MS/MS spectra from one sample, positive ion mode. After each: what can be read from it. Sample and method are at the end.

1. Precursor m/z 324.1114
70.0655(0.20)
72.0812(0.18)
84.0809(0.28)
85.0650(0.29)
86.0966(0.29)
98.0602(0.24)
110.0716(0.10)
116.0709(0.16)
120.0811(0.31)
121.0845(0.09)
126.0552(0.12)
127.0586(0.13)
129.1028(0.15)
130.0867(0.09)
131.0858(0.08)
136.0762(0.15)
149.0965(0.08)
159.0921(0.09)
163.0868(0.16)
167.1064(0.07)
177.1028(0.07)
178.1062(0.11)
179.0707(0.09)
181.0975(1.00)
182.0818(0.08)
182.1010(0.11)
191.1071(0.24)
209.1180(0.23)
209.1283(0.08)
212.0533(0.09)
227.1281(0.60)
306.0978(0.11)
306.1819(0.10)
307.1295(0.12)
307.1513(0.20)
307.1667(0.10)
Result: Composition C12H22NO7S+; not identified further. A better scan would help confirm this. (p = 0.93). Retention 142 s.

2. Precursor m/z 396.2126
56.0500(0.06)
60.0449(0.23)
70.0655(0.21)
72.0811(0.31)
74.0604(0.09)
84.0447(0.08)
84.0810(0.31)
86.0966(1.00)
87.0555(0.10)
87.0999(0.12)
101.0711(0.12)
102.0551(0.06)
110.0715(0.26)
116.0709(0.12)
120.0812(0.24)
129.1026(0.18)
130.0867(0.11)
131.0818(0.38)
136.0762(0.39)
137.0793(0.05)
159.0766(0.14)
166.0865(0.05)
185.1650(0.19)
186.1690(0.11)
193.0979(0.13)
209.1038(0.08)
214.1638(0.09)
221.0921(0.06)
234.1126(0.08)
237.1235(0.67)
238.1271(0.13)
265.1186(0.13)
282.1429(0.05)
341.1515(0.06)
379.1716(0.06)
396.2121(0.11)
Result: Assigned ions: 237.1235 C12H17N2O3+, 136.0762 C8H10NO+, 131.0818 C5H11N2O2+, 86.0966 C5H12N+. [M+H]+ of C19H29N3O6; a weak lead is Thr-Tyr-Ile, CCC(C)C(NC(=O)C(Cc1ccc(O)cc1)NC(=O)C(N)C(C)O)C(=O)O or something close to it. (p = 0.52). Retention 144 s.

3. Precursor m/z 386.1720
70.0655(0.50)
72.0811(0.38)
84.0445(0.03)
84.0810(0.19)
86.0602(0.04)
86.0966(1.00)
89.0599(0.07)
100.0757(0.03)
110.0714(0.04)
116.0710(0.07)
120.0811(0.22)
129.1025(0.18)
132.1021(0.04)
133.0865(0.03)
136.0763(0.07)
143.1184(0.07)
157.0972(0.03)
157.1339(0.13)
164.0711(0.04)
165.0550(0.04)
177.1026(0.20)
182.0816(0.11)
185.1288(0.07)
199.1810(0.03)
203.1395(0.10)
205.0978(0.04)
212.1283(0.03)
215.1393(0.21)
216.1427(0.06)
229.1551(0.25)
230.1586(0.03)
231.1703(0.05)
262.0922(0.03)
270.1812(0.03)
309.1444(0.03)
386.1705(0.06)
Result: Ion formula probably C20H24N3O5+. This ion alone may not settle the call. (p = 0.82). Retention 148 s.

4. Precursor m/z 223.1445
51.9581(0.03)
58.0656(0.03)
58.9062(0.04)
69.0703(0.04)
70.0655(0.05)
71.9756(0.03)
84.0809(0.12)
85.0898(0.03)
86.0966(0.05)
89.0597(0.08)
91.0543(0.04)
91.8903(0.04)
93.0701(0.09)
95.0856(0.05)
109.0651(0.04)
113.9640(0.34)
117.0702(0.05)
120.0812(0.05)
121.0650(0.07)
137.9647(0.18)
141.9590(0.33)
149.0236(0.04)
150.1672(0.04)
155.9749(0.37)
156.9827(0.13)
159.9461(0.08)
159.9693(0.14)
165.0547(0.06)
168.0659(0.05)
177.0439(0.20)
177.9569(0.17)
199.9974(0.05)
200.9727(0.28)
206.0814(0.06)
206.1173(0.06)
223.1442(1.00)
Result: Mass differences fit NH3 to 206.1173. Fragments with one fitting formula: 121.0650 C8H9O+, 93.0701 C7H9+, 89.0597 C4H9O2+, 84.0809 C5H10N+, 70.0655 C4H8N+. Retention 150 s.

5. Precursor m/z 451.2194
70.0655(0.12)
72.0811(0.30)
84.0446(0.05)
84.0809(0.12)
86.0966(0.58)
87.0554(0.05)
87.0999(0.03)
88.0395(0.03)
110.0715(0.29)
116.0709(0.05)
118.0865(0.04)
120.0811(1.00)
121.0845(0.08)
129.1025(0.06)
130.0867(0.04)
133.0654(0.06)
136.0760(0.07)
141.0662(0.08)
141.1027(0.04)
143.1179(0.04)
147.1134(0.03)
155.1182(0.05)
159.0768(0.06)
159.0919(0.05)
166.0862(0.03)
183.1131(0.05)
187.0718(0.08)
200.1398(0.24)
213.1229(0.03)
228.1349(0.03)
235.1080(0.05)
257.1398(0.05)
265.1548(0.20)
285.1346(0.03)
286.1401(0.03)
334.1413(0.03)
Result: Ion C21H31N4O7+, likely [M+H]+ of C21H30N4O7; structure open. Likely class: Polypeptides. A better scan would help confirm this. (p = 0.90). Retention 151 s.
Ranked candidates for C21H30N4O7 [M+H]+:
CCC(C)C(NC(=O)C(CC(=O)O)NC(=O)CNC(=O)C(N)Cc1ccccc1)C(=O)O (in silico) (0.09)
CC(C)CC(NC(=O)C(CC(=O)O)NC(=O)CNC(=O)C(N)Cc1ccccc1)C(=O)O (in silico) (0.03)
something else (0.88)

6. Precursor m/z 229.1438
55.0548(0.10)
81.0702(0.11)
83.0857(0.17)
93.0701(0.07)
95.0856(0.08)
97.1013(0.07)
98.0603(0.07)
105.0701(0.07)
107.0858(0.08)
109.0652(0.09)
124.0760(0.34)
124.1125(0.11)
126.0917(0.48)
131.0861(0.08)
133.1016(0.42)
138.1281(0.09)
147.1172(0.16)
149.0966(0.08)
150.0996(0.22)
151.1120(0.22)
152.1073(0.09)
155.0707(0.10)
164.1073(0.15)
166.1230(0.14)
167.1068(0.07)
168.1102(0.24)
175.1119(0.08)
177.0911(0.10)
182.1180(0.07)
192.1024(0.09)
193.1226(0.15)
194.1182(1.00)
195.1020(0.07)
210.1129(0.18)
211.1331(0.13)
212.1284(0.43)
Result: Mass differences fit H2O to 211.1331, 2 H2O to 193.1226, C6H10O4 to 83.0857. Assigned ions: 151.1120 C10H15O+, 133.1016 C10H13+. Ion C12H21O4+, likely [M+H]+ of C12H20O4; structure open. Much of the strong signal is not assigned to this ion. Retention 160 s.

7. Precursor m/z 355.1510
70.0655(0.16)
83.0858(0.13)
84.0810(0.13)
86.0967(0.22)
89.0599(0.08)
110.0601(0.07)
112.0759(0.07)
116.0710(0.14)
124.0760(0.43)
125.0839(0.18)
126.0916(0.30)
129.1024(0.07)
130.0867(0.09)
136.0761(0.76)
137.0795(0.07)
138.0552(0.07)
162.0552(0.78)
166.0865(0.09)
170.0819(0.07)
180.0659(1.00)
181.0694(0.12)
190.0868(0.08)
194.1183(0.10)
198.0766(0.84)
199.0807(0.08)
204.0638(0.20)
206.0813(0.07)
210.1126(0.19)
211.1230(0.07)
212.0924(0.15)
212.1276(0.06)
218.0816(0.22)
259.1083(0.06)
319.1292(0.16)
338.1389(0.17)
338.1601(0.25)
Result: Probably not a sample metabolite as such: calcium adduct ion, CaC10H27N4O7+. (p = 0.51). Retention 168 s.

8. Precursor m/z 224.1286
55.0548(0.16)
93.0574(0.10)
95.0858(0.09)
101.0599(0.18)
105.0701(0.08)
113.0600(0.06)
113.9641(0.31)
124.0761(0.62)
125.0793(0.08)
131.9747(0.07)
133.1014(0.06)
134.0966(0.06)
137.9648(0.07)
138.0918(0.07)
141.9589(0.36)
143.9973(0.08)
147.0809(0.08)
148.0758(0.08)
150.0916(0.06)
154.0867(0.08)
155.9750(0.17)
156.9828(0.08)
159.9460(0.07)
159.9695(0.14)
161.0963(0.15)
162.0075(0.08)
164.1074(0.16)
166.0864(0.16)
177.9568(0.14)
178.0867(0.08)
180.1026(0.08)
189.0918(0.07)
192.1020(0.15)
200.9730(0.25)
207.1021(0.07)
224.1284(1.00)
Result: Mass differences fit CH4O to 192.1020, C2H6O to 178.0867, C2H4O2 to 164.1074, C5H7NO3 to 95.0858. Composition C12H18NO3+; not identified further. A better scan would help confirm this. (p = 0.98). Retention 169 s.

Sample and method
Species: Homo sapiens
MS platform: Q Exactive
Study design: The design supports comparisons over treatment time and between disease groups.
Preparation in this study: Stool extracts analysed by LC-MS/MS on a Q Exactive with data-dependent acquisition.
Clinical group: inflammatory bowel disease
Time: week 4
Material: feces
Dataset: Untargeted Metabolomics Samples UCSD
